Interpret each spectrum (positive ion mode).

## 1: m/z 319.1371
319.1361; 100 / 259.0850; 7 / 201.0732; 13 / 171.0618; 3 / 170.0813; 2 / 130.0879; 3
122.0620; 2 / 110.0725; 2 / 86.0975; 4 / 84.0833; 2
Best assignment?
Small ions: 86.0975 C5H12N+. Commonly read as 86.0975 (leucine or isoleucine immonium), though other structures fit. Formula: undetermined. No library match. Retention 0.4 min.

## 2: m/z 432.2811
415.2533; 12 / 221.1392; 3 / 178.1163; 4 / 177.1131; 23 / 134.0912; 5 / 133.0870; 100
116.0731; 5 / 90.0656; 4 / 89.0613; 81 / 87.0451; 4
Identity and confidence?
Likely Nonaethylene glycol, OCCOCCOCCOCCOCCOCCOCCOCCOCCO (C18H38O10, [M+NH4]+). Retention 3.0 min.
Peak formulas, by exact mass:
m/z 415.2533 C18H39O10+
m/z 177.1131 C8H17O4+ from *CCOCCOCCOCCO
m/z 133.0870 C6H13O3+ from *CCOCCOCCO
m/z 89.0613 C4H9O2+ from *CCOCCO
m/z 87.0451 C4H7O2+
Possible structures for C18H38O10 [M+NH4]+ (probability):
Nonaethylene glycol, OCCOCCOCCOCCOCCOCCOCCOCCOCCO 86%
not listed 14%

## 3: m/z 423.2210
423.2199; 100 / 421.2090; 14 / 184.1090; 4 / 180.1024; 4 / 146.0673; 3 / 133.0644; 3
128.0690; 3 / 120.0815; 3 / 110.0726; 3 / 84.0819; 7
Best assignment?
Small ions: 84.0819 C5H10N+. Commonly read as 84.0819 (lysine or pipecolate immonium), though other structures fit. Formula: undetermined. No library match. Retention 2.8 min.

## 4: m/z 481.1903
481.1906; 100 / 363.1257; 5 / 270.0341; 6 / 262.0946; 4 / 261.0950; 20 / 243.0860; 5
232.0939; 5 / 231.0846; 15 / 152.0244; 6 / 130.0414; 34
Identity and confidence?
Formula: undetermined. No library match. Retention 0.7 min.

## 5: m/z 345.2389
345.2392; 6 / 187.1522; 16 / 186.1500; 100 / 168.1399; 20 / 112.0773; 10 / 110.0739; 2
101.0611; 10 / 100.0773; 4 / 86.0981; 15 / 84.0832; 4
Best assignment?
Ion C17H33N2O5+, likely [M+H]+ of C17H32N2O5; structure open. Retention 2.9 min.
Peak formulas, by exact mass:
m/z 345.2392 C17H33N2O5+ precursor
m/z 186.1500 C10H20NO2+
m/z 168.1399 C10H18NO+
m/z 112.0773 C6H10NO+
m/z 101.0611 C5H9O2+
m/z 86.0981 C5H12N+

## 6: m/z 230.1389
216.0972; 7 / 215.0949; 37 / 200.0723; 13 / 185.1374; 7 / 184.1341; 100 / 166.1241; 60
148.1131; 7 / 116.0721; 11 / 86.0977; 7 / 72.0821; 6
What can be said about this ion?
Ion C11H20NO4+, likely [M+H]+ of C11H19NO4; structure open. A better scan would help confirm this. Retention 0.8 min.
Peak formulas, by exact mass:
m/z 184.1341 C10H18NO2+
m/z 166.1241 C10H16NO+
m/z 148.1131 C10H14N+
m/z 116.0721 C5H10NO2+
m/z 86.0977 C5H12N+
m/z 72.0821 C4H10N+

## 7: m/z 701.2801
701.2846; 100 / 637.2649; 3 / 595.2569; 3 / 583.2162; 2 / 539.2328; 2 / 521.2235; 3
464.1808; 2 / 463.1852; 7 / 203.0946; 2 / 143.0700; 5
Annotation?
Ion C27H50NaO19+, likely [M+Na]+ of C27H50O19; structure open. This ion alone may not settle the call. Retention 1.4 min.
Peak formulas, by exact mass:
m/z 701.2846 C27H50NaO19+ precursor
m/z 637.2649 C24H45O19+
m/z 595.2569 C24H44NaO15+
m/z 583.2162 C20H39O19+
m/z 539.2328 C21H40NaO14+
m/z 521.2235 C21H38NaO13+
m/z 463.1852 C18H32NaO12+
m/z 203.0946 C9H15O5+

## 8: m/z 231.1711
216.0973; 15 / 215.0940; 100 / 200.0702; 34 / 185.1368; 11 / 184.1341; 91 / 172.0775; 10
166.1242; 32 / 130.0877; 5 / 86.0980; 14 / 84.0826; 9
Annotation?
Composition C11H23N2O3+; not identified further. A better scan would help confirm this. Retention 0.7 min.

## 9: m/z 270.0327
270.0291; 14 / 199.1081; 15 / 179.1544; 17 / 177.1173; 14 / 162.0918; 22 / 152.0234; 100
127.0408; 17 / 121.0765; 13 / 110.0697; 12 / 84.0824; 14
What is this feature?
[M+Na]+ of C8H10FN3O3S; best candidate, uncertain: Emtricitabine, Nc1nc(=O)n(C2CSC(CO)O2)cc1F. Likely class: Nucleoside and nucleotide analogues. Retention 0.6 min.
Peak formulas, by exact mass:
m/z 127.0408 C6H7O3+
m/z 84.0824 C5H10N+
Possible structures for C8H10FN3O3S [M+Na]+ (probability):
Emtricitabine, Nc1nc(=O)n(C2CSC(CO)O2)cc1F 58%
not listed 42%

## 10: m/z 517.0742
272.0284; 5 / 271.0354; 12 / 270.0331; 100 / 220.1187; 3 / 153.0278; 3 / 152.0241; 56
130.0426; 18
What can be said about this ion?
Tentative composition C16H20F2N6NaO6S2+. Likely class: Nucleoside and nucleotide analogues. Retention 0.6 min.

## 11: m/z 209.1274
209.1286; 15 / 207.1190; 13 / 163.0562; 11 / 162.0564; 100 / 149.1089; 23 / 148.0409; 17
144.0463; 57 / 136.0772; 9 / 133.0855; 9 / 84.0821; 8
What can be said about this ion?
Composition C9H18N2NaO2+; not identified further. This ion alone may not settle the call. Some main peaks are unassigned, so the spectrum may be mixed. Retention 0.8 min.

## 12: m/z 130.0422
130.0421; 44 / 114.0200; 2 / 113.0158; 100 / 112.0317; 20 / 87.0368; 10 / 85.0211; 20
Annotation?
Likely 5-Fluorocytosine, Nc1[nH]c(=O)ncc1F (C4H4FN3O, [M+H]+). Retention 0.6 min.
Peak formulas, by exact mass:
m/z 130.0421 C4H5FN3O+ precursor
m/z 113.0158 C4H2FN2O+
m/z 112.0317 C4H3FN3+
m/z 87.0368 C3H4FN2+
m/z 85.0211 C3H2FN2+
Possible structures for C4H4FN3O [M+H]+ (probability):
5-Fluorocytosine, Nc1[nH]c(=O)ncc1F 74%
not listed 26%

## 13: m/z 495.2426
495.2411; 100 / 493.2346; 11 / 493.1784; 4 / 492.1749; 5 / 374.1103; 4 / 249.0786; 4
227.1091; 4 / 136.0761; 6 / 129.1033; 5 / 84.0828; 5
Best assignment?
Small ions: 84.0828 C5H10N+. Commonly read as 84.0828 (lysine or pipecolate immonium), though other structures fit. Formula: undetermined. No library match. Retention 2.8 min.

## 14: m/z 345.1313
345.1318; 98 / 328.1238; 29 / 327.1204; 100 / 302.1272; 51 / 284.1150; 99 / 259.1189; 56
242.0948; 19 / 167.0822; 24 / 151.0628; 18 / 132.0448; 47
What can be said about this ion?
Neutral losses: H2O to 327.1204, HNCO to 302.1272. Candidate ion formulas, none certain: C14H21N2O8+ (87% of fragment height). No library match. Retention 1.0 min.

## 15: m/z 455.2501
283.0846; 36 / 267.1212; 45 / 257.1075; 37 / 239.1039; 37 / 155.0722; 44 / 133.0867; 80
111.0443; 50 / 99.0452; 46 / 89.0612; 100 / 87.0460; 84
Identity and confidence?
Small ions: 89.0612 C4H9O2+, 87.0460 C4H7O2+. Commonly read as 89.0612 (polyethylene glycol unit), though other structures fit. Formula: undetermined. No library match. Retention 3.0 min.

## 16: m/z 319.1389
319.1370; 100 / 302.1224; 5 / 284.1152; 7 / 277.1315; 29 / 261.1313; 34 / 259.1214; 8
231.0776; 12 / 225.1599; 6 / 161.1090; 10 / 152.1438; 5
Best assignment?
Tentative composition C12H24NaO8+. A better scan would help confirm this. Retention 2.2 min.

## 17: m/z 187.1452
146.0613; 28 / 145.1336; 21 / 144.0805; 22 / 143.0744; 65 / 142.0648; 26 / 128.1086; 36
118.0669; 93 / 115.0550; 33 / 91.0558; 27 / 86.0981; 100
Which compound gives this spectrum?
[M+H]+ of C9H18N2O2; best candidate, uncertain: N-(5-acetamidopentyl)acetamide, CC(=O)NCCCCCNC(C)=O. Some main peaks are unassigned, so the spectrum may be mixed. Retention 0.9 min.

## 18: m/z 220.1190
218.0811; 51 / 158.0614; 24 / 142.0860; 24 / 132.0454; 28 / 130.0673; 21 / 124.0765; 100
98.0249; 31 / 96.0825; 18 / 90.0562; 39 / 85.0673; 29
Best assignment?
[M+H]+ of C9H17NO5; best candidate, uncertain: pantothenic acid, CC(C)(CO)C(O)C(=O)NCCC(=O)O. Retention 0.6 min.
Peak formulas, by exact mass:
m/z 142.0860 C7H12NO2+
m/z 132.0454 C8H6NO+
m/z 130.0673 C9H8N+
m/z 124.0765 C7H10NO+
m/z 98.0249 C4H4NO2+
m/z 96.0825 C6H10N+
m/z 90.0562 C3H8NO2+
Possible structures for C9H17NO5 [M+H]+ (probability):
pantothenic acid, CC(C)(CO)C(O)C(=O)NCCC(=O)O 58%
3-[(2,4-dihydroxy-4-methylpentanoyl)amino]propanoic acid, CC(C)(O)CC(O)C(=O)NCCC(=O)O 5%
not listed 37%

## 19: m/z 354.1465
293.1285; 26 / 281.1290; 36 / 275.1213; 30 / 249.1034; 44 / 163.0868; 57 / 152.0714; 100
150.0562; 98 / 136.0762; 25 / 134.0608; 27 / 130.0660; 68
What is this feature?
Ion C19H20N3O4+, likely [M+H]+ of C19H19N3O4; structure open. Retention 2.8 min.
Peak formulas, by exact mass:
m/z 293.1285 C18H17N2O2+
m/z 281.1290 C17H17N2O2+
m/z 275.1213 C18H15N2O+
m/z 249.1034 C16H13N2O+
m/z 163.0868 C9H11N2O+
m/z 152.0714 C8H10NO2+
m/z 150.0562 C8H8NO2+
m/z 136.0762 C8H10NO+
m/z 134.0608 C8H8NO+
m/z 130.0660 C9H8N+
Possible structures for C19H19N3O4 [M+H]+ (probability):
Cc1ncc(CO)c(C2NC(C(=O)O)Cc3c2[nH]c2ccccc32)c1O 46%
Cc1ncc(CO)c(C=NC(Cc2c[nH]c3ccccc23)C(=O)O)c1O 9%
O=C(O)C1=CC(=CC=NC(Cc2c[nH]c3ccccc23)C(=O)O)CCN1 3%
not listed 42%

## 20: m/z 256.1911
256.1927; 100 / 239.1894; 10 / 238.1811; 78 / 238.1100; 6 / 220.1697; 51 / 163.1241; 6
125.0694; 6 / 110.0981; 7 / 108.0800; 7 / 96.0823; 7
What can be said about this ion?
Ion C14H26NO3+, likely [M+H]+ of C14H25NO3; structure open. A better scan would help confirm this. Retention 2.5 min.
Peak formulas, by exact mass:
m/z 256.1927 C14H26NO3+ precursor
m/z 238.1811 C14H24NO2+
m/z 220.1697 C14H22NO+
m/z 110.0981 C7H12N+
m/z 108.0800 C7H10N+
m/z 96.0823 C6H10N+

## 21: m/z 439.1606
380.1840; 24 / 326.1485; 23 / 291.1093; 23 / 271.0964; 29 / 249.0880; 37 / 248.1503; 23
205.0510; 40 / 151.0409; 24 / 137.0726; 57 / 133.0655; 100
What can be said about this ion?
Candidate ion formulas, none certain: C15H28N4O9P+ (88% of fragment height). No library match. Retention 2.9 min.

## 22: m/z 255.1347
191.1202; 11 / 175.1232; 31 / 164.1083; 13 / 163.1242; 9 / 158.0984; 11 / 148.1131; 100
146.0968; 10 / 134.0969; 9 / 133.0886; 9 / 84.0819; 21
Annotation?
Ion C12H19N2O4+, likely [M+H]+ of C12H18N2O4; structure open. Retention 0.7 min.
Peak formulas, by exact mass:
m/z 191.1202 C11H15N2O+
m/z 175.1232 C11H15N2+
m/z 164.1083 C10H14NO+
m/z 163.1242 C10H15N2+
m/z 158.0984 C11H12N+
m/z 148.1131 C10H14N+
m/z 146.0968 C10H12N+
m/z 134.0969 C9H12N+
m/z 84.0819 C5H10N+
Possible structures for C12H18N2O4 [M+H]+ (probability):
pyrraline, NC(CCCCn1c(C=O)ccc1CO)C(=O)O 30%
not listed 70%

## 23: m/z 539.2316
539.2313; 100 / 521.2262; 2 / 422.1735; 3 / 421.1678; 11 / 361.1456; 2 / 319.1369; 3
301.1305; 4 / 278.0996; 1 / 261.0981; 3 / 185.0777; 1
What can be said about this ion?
Tentative composition C21H40NaO14+. Retention 2.2 min.
Peak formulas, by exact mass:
m/z 539.2313 C21H40NaO14+ precursor
m/z 521.2262 C21H38NaO13+
m/z 421.1678 C16H30NaO11+
m/z 319.1369 C12H24NaO8+
m/z 301.1305 C12H22NaO7+

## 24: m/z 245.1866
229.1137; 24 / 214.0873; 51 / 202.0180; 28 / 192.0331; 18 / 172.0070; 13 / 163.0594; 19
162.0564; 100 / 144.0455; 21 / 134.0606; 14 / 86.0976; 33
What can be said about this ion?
Composition C12H25N2O3+; not identified further. A better scan would help confirm this. Some main peaks are unassigned, so the spectrum may be mixed. Retention 1.7 min.

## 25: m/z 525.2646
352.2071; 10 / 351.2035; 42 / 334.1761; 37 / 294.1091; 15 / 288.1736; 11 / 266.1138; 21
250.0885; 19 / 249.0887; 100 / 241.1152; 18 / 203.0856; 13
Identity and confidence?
Formula: undetermined. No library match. Retention 2.8 min.

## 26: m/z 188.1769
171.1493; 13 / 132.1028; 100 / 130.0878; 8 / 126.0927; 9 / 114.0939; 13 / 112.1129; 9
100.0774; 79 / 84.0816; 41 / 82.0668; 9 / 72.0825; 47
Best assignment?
Composition C9H22N3O+; not identified further. Retention 0.3 min.
Peak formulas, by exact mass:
m/z 171.1493 C9H19N2O+
m/z 112.1129 C7H14N+
m/z 100.0774 C5H10NO+
m/z 84.0816 C5H10N+
m/z 82.0668 C5H8N+
m/z 72.0825 C4H10N+

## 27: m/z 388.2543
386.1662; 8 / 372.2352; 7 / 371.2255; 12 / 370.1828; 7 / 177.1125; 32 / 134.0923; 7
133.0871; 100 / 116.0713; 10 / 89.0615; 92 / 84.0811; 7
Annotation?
Likely Octaethylene glycol, OCCOCCOCCOCCOCCOCCOCCOCCO (C16H34O9, [M+NH4]+). Retention 2.9 min.
Peak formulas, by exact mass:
m/z 177.1125 C8H17O4+ from *CCOCCOCCOCCO
m/z 133.0871 C6H13O3+ from *CCOCCOCCO
m/z 89.0615 C4H9O2+ from *CCOCCO
Possible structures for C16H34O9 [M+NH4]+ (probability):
Octaethylene glycol, OCCOCCOCCOCCOCCOCCOCCOCCO 81%
not listed 19%

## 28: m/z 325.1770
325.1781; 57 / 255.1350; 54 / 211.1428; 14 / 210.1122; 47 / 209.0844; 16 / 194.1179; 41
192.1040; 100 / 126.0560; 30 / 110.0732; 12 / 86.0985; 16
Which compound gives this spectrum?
Candidate ion formulas, none certain: C16H25N2O5+ (89% of fragment height). If right, neutral C16H24N2O5, [M+H]+. If C16H25N2O5+: peaks explained: 255.1350 C12H19N2O4+, 210.1122 C11H16NO3+, 194.1179 C11H16NO2+, 192.1040 C11H14NO2+, 126.0560 C6H8NO2+, 86.0985 C5H12N+. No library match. Retention 2.4 min.

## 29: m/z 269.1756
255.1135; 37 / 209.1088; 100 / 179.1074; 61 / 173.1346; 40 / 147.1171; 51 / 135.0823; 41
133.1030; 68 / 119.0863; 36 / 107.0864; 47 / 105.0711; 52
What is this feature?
Composition C15H25O4+; not identified further. Likely class: Prenol lipids. Retention 2.7 min.
Peak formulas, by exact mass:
m/z 179.1074 C11H15O2+
m/z 173.1346 C13H17+
m/z 147.1171 C11H15+
m/z 135.0823 C9H11O+
m/z 133.1030 C10H13+
m/z 119.0863 C9H11+
m/z 107.0864 C8H11+
m/z 105.0711 C8H9+
Possible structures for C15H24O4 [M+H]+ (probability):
Deoxydihydro-artemisinin, CC1CCC2C(C)C(O)OC3OC4(C)CCC1C32O4 6%
CC1CCC2C(C)COC3OC4(C)CCC1C32OO4 4%
not listed 90%

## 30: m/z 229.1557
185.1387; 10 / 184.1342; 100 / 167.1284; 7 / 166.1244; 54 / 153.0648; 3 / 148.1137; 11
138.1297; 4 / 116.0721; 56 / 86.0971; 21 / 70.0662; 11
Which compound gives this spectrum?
Ion C11H21N2O3+, likely [M+H]+ of C11H20N2O3; structure open. Likely class: Carboxylic acids and derivatives. Retention 1.0 min.
Peak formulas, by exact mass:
m/z 184.1342 C10H18NO2+
m/z 166.1244 C10H16NO+
m/z 148.1137 C10H14N+
m/z 116.0721 C5H10NO2+
m/z 86.0971 C5H12N+
m/z 70.0662 C4H8N+

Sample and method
Sample origin: Homo sapiens
Mass spectrometer: maXis
Preparation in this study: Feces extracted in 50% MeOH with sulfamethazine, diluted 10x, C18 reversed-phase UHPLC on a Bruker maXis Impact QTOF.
Material: feces
Clinical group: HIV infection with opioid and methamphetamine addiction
Treatment: with buffer
Extract: 50% methanol
Method: C18 RP-UHPLC, Bruker maXis Impact
Study: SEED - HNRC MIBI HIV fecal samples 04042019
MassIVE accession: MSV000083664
